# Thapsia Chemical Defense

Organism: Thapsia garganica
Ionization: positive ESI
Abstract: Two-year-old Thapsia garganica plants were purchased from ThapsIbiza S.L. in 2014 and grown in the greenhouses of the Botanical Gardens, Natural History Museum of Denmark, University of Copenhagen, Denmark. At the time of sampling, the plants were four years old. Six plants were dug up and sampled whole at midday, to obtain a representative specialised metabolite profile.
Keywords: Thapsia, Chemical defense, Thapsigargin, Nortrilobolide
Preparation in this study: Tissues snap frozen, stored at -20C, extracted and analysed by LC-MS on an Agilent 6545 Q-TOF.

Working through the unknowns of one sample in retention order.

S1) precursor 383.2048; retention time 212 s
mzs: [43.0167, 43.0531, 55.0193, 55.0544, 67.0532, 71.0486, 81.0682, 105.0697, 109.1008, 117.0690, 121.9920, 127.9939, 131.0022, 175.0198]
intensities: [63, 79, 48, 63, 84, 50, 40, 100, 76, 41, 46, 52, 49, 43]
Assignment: [M+Na]+ of C18H32O7; best candidate, uncertain: Tributyl citrate, CCCCOC(=O)CC(O)(CC(=O)OCCCC)C(=O)OCCCC. Likely class: Carboxylic acids and derivatives. A better scan would help confirm this. Confidence 0.69.
Assigned peaks: 43.0167 C2H3O+; 43.0531 C3H7+; 55.0544 C4H7+; 67.0532 C5H7+; 71.0486 C4H7O+; 105.0697 C8H9+; 109.1008 C8H13+; 117.0690 C9H9+; 175.0198 C4H8NaO6+
Structure candidates for C18H32O7 [M+Na]+, most likely first: Tributyl citrate, CCCCOC(=O)CC(O)(CC(=O)OCCCC)C(=O)OCCCC (0.69); tributan-2-yl 2-hydroxypropane-1,2,3-tricarboxylate, CCC(C)OC(=O)CC(O)(CC(=O)OC(C)CC)C(=O)OC(C)CC (0.05); tris(2-methylpropyl) 2-hydroxypropane-1,2,3-tricarboxylate, CC(C)COC(=O)CC(O)(CC(=O)OCC(C)C)C(=O)OCC(C)C (0.03); other (0.23)

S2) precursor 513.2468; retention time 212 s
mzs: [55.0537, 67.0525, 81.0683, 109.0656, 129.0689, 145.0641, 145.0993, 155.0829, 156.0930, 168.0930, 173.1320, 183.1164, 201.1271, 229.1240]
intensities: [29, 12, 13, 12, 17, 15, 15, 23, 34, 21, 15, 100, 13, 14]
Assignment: Ion formula probably C29H37O8+. Confidence 0.61.
Assigned peaks: 55.0537 C4H7+; 129.0689 C10H9+; 145.0641 C10H9O+; 156.0930 C12H12+•; 168.0930 C13H12+•; 173.1320 C13H17+; 183.1164 C14H15+; 201.1271 C14H17O+

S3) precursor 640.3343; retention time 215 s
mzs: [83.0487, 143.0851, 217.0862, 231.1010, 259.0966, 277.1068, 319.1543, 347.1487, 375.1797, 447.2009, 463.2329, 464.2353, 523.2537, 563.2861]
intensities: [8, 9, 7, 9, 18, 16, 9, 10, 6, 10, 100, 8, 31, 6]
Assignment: Ion C32H50NO12+, likely [M+NH4]+ of C32H46O12; structure open. Confidence 0.81.
Assigned peaks: 83.0487 C5H7O+; 143.0851 C11H11+; 217.0862 C13H13O3+; 231.1010 C14H15O3+; 259.0966 C15H15O4+; 277.1068 C15H17O5+; 319.1543 C18H23O5+; 347.1487 C19H23O6+; 375.1797 C21H27O6+; 447.2009 C24H31O8+; 463.2329 C25H35O8+; 523.2537 C27H39O10+; 563.2861 C30H43O10+ loss of C2H7NO2
Structure candidates for C32H46O12 [M+NH4]+, most likely first: thapsigargicin, CC=C(C)C(=O)OC1C(C)=C2C(C1OC(=O)CCCCC)C(C)(OC(C)=O)CC(OC(=O)CCC)C1(O)C2OC(=O)C1(C)O (0.49); other (0.51)

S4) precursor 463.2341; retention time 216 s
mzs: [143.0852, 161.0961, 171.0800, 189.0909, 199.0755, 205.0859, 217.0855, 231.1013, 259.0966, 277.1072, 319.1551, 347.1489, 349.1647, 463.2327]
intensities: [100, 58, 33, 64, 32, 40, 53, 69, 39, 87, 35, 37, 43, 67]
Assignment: Ion formula probably C25H35O8+. A better scan would help confirm this. Confidence 0.79.
Assigned peaks: 143.0852 C11H11+; 161.0961 C11H13O+; 171.0800 C12H11O+; 189.0909 C12H13O2+; 199.0755 C13H11O2+; 205.0859 C12H13O3+; 217.0855 C13H13O3+; 231.1013 C14H15O3+; 259.0966 C15H15O4+; 277.1072 C15H17O5+; 319.1551 C18H23O5+; 347.1489 C19H23O6+; 349.1647 C19H25O6+; 463.2327 precursor

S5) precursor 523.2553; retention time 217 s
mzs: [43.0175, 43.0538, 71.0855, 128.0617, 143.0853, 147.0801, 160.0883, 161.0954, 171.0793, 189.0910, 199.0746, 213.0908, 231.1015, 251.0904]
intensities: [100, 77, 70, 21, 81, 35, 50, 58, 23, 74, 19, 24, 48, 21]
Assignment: Ion formula probably C27H39O10+. Confidence 0.80.
Assigned peaks: 43.0175 C2H3O+; 43.0538 C3H7+; 71.0855 C5H11+; 128.0617 C10H8+•; 143.0853 C11H11+; 147.0801 C10H11O+; 160.0883 C11H12O+•; 161.0954 C11H13O+; 171.0793 C12H11O+; 189.0910 C12H13O2+; 199.0746 C13H11O2+; 213.0908 C14H13O2+; 231.1015 C14H15O3+; 251.0904 C13H15O5+

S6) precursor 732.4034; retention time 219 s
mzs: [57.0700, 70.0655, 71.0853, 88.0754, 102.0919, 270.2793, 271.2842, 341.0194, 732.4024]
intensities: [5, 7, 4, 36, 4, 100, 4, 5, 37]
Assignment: Fragments with one fitting formula: 88.0754 C4H10NO+, 70.0655 C4H8N+.

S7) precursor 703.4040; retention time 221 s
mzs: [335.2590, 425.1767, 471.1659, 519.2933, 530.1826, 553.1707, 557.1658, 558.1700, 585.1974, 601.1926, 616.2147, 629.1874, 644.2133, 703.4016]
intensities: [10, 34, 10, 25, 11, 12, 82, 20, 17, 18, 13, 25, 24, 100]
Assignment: Ion formula probably C37H60NaO11+. Much of the strong signal is not assigned to this ion.

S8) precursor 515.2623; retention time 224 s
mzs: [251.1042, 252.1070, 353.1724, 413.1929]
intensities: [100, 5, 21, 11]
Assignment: Ion formula probably C29H39O8+. A better scan would help confirm this. Confidence 0.76.
Assigned peaks: 251.1042 C17H15O2+; 353.1724 C22H25O4+; 413.1929 C24H29O6+

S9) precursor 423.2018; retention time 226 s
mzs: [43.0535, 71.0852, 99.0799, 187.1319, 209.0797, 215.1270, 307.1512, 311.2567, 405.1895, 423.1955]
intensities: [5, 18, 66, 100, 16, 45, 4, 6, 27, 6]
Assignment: Ion formula probably C22H31O8+. A better scan would help confirm this. Confidence 0.78.
Assigned peaks: 43.0535 C3H7+; 71.0852 C5H11+; 99.0799 C6H11O+; 187.1319 C10H19O3+; 209.0797 C11H13O4+; 215.1270 C11H19O4+; 307.1512 C17H23O5+; 405.1895 C22H29O7+ loss of H2O; 423.1955 precursor

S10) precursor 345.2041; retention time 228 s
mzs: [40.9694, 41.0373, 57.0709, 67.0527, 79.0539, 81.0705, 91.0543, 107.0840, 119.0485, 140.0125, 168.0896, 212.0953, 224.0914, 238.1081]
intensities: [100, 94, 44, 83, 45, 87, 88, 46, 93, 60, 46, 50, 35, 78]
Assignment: Ion formula probably C19H30NaO4+. A better scan would help confirm this. Confidence 0.75.
Assigned peaks: 41.0373 C3H5+; 79.0539 C6H7+; 81.0705 C6H9+; 91.0543 C7H7+; 107.0840 C8H11+; 119.0485 C8H7O+

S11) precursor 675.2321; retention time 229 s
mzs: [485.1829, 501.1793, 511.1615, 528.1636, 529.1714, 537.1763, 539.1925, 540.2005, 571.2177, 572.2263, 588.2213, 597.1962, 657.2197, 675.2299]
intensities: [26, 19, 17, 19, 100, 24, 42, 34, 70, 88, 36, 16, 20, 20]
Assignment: Mass differences fit H2O to 657.2197, C6H10O4 to 529.1714. Ranked ion formulas (unconfirmed): C26H43O20+, score 0.58. The first would be C26H42O20 as [M+H]+. If C26H43O20+: main product ions: 657.2197 C26H41O19+, 597.1962 C24H37O17+, 571.2177 C23H39O16+, 539.1925 C22H35O15+, 537.1763 C22H33O15+, 529.1714 C20H33O16+, 511.1615 C20H31O15+, 501.1793 C19H33O15+, 485.1829 C19H33O14+.

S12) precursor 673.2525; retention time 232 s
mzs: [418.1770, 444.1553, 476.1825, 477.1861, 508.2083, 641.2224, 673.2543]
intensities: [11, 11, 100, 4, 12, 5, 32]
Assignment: Ranked ion formulas (unconfirmed): C40H37N2O8+, score 0.45.

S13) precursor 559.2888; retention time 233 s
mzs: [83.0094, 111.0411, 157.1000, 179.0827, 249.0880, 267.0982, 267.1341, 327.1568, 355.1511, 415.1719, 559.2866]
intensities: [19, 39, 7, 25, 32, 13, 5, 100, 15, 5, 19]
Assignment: Fragments with one fitting formula: 157.1000 C12H13+. Ranked ion formulas (unconfirmed): C29H44NaO9+, score 0.09.

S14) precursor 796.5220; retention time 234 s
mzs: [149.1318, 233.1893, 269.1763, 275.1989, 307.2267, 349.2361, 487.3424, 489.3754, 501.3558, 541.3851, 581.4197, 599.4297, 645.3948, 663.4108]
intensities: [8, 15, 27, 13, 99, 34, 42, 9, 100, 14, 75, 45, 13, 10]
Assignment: Ion formula probably C43H74NO12+. Confidence 0.51.
Assigned peaks: 149.1318 C11H17+; 233.1893 C16H25O+; 269.1763 C18H23NO+•; 275.1989 C18H27O2+; 307.2267 C19H31O3+; 349.2361 C21H33O4+; 487.3424 C30H47O5+; 489.3754 C27H53O7+; 501.3558 C31H49O5+; 541.3851 C34H53O5+; 581.4197 C30H61O10+

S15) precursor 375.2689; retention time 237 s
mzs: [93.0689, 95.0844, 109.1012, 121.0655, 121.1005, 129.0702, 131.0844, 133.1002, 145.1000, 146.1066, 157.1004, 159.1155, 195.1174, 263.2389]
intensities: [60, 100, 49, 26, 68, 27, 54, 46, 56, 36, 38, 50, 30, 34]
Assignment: Ion formula probably C27H35O+. A better scan would help confirm this. Confidence 0.72.
Assigned peaks: 93.0689 C7H9+; 95.0844 C7H11+; 109.1012 C8H13+; 121.0655 C8H9O+; 121.1005 C9H13+; 129.0702 C10H9+; 131.0844 C10H11+; 133.1002 C10H13+; 145.1000 C11H13+; 157.1004 C12H13+; 159.1155 C12H15+; 195.1174 C15H15+
Structure candidates, most likely first: 3-hydroxy-10'-apo-alpha-carotenal, CC(C=CC=O)=CC=CC=C(C)C=CC=C(C)C=CC1C(C)=CC(O)CC1(C)C as [M+H-H2O]+ (0.08); CC(C=CC=O)=CC=CC=C(C)C=CC=C(C)C=CC1C(C)=CC=CC1(C)C as [M+H]+ (in silico) (0.05); other (0.87)

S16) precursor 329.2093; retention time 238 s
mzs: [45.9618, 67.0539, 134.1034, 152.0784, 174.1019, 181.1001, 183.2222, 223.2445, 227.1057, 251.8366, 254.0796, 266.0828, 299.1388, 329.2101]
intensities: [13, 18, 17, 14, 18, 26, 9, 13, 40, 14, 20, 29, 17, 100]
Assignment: Composition C19H30NaO3+; not identified further. Another ion of the same compound would help confirm this.

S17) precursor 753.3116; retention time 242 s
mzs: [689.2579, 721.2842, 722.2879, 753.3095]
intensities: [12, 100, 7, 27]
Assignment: Ion C39H46N4NaO10+, likely [M+Na]+ of C39H46N4O10; structure open. Another ion of the same compound would help confirm this. Confidence 0.77.
Assigned peaks: 721.2842 C38H42N4NaO9+ loss of CH4O; 753.3095 precursor

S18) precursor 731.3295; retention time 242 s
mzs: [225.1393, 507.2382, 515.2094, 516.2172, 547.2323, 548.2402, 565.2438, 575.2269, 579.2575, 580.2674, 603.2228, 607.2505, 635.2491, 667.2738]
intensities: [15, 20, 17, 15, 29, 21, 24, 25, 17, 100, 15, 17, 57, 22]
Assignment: Ion C39H47N4O10+, likely [M+H]+ of C39H46N4O10; structure open. A better scan would help confirm this. Confidence 0.78.
Assigned peaks: 225.1393 C15H17N2+; 515.2094 C25H31N4O8+; 516.2172 C27H34NO9+; 547.2323 C32H35O8+; 575.2269 C33H35O9+; 607.2505 C34H39O10+; 635.2491 C36H35N4O7+ loss of C3H12O3; 667.2738 C37H39N4O8+ loss of C2H8O2

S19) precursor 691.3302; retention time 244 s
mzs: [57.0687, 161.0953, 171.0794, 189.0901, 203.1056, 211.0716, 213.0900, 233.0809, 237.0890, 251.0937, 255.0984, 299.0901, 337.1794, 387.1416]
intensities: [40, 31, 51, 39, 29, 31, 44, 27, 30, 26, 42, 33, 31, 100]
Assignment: Fragments with one fitting formula: 57.0687 C4H9+.

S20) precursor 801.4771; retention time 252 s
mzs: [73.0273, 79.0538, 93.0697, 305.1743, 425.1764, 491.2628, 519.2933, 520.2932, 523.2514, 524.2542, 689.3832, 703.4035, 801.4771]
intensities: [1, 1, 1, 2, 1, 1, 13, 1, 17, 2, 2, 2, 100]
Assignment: Ion formula probably C43H70NaO12+. Confidence 0.51.
Assigned peaks: 73.0273 C3H5O2+; 79.0538 C6H7+; 93.0697 C7H9+; 305.1743 C18H25O4+; 801.4771 precursor

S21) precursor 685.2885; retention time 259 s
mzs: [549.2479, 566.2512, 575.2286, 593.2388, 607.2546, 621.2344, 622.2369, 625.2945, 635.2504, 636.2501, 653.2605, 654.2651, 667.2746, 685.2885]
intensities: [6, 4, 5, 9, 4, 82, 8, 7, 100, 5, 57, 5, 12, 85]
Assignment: Ion C37H41N4O9+, likely [M+H]+ of C37H40N4O9; structure open. Confidence 0.70.
Assigned peaks: 593.2388 C34H33N4O6+ loss of C3H8O3; 607.2546 C35H35N4O6+ loss of C2H6O3; 621.2344 C35H33N4O7+ loss of C2H8O2; 635.2504 C36H35N4O7+ loss of CH6O2; 653.2605 C36H37N4O8+ loss of CH4O; 667.2746 C37H39N4O8+ loss of H2O; 685.2885 precursor
Structure candidates for C37H40N4O9 [M+H]+, most likely first: CCC1(C)C(=O)c2cc3[nH]c(cc4nc(c(C(=O)C(=O)OC)c5[nH]c(cc1n2)c(C)c5C(=O)OC)C(CCC(=O)OC)C4C)c(C)c3C(C)=O (0.08); CCC1=C(C=O)c2cc3[nH]c(cc4nc(c5c6[nH]c(cc1n2)c(C)c6C(=O)C5(OC)C(=O)OC)C(CCC(=O)OC)C4C)c(C)c3C(O)CO (in silico) (0.03); other (0.89)

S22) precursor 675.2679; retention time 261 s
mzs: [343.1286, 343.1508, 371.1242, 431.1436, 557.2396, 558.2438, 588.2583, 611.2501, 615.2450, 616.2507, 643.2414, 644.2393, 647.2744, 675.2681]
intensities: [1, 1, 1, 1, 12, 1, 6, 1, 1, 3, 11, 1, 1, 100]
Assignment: Mass differences fit CH4O to 643.2414, C2H4O2 to 615.2450.

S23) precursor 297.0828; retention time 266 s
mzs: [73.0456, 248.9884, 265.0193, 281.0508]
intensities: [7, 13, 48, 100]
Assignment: Likely siloxane background ion. Confidence 0.95.

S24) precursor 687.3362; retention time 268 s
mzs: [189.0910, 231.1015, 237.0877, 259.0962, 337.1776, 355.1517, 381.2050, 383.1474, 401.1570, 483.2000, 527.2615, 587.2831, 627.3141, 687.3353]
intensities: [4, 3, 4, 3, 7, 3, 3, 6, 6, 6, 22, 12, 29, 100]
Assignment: Tentatively CC=C(C)C(=O)OC1C(C)=C2C(C1OC(=O)CCCCCCC)C(C)(OC(C)=O)CC(OC(=O)C(C)CC)C1(O)C2OC(=O)C1(C)O or a related isomer (C35H52O12, [M+Na]+). Likely class: Carboxylic acids and derivatives. Confidence 0.51.
Assigned peaks: 189.0910 C12H13O2+; 231.1015 C14H15O3+; 237.0877 C14H14NaO2+; 259.0962 C15H15O4+; 483.2000 C25H32NaO8+; 687.3353 precursor
Structure candidates for C35H52O12 [M+Na]+, most likely first: CC=C(C)C(=O)OC1C(C)=C2C(C1OC(=O)CCCCCCC)C(C)(OC(C)=O)CC(OC(=O)C(C)CC)C1(O)C2OC(=O)C1(C)O (0.22); CC=C(C)C(=O)OC1C(C)=C2C(C1OC(=O)CCCC(C)CC)C(C)(OC(C)=O)CC(OC(=O)C(C)CC)C1(O)C2OC(=O)C1(C)O (0.07); CC=C(C)C(=O)OC1C(C)=C2C(C1OC(=O)CCCCC(C)C)C(C)(OC(C)=O)CC(OC(=O)C(C)CC)C1(O)C2OC(=O)C1(C)O (0.03); other (0.68)

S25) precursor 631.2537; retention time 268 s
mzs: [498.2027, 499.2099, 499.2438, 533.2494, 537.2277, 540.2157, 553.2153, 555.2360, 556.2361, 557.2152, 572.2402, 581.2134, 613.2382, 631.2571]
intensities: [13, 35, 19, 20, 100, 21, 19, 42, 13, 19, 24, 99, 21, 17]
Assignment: Mass differences fit H2O to 613.2382, C5H8O4 to 499.2099.

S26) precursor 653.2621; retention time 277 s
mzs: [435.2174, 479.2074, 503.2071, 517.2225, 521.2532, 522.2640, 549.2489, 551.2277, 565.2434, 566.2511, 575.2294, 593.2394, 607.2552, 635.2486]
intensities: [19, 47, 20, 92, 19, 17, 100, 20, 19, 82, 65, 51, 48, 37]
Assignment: Ion formula probably C36H37N4O8+. Confidence 0.55.
Assigned peaks: 522.2640 C34H36NO4+; 551.2277 C32H31N4O5+; 565.2434 C33H33N4O5+ loss of C3H4O3; 575.2294 C34H31N4O5+ loss of C2H6O3; 593.2394 C34H33N4O6+ loss of C2H4O2; 607.2552 C35H35N4O6+ loss of CH2O2; 635.2486 C36H35N4O7+ loss of H2O

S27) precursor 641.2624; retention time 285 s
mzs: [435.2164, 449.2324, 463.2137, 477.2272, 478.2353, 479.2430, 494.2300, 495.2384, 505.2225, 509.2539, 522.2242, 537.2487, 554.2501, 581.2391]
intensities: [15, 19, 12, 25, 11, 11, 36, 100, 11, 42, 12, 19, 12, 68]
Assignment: Mass differences fit C2H4O2 to 581.2391. Ranked ion formulas (unconfirmed): C34H41O12+, score 0.10.

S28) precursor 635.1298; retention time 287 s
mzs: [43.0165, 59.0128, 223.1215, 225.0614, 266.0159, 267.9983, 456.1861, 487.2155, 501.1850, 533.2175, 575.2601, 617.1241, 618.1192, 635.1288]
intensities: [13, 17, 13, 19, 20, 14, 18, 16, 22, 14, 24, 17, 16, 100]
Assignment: Fragments with one fitting formula: 59.0128 C2H3O2+, 43.0165 C2H3O+.

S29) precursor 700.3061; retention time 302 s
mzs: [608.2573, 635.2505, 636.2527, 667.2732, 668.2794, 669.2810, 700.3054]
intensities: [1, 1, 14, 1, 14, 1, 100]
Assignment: Ion formula probably C38H43N4O9+. The selected precursor is its M+1 isotope peak.
